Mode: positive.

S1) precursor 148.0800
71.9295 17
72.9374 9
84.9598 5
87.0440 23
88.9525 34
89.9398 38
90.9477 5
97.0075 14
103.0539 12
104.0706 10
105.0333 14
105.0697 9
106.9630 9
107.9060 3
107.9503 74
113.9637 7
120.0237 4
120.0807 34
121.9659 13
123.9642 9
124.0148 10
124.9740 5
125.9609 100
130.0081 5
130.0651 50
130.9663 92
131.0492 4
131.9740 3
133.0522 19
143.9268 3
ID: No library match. No formula scored well. Retention 8.6 min.

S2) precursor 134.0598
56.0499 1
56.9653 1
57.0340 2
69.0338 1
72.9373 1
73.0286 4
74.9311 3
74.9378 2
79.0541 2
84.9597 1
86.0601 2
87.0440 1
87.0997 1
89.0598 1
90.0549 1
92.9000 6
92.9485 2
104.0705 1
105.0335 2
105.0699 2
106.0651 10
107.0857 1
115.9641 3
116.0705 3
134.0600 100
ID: Ion C8H8NO+, likely [M+H]+ of C8H7NO; structure open. Retention 8.8 min.

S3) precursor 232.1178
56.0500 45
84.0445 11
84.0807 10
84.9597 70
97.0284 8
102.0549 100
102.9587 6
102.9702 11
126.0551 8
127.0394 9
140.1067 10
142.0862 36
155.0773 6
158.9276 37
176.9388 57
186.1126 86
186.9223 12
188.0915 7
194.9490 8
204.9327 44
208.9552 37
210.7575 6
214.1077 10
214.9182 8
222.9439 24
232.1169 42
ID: Ion formula C10H18NO5+; adduct and structure open. Retention 9.1 min.

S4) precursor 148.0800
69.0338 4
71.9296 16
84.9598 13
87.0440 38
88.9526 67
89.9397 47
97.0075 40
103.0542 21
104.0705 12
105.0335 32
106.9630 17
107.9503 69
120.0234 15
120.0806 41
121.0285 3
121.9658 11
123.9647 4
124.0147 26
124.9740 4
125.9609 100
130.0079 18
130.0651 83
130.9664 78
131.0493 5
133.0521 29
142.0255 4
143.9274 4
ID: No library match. No formula scored well. Retention 9.3 min.

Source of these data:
Source given for the study: environmental samples
Mass spectrometer: Q Exactive
Preparation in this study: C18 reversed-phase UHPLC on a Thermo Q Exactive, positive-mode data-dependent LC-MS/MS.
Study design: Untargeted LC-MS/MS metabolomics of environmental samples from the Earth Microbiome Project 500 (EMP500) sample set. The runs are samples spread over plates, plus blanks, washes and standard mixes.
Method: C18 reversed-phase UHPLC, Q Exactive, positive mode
Dataset: EMP 500 Metabolomics
Tags: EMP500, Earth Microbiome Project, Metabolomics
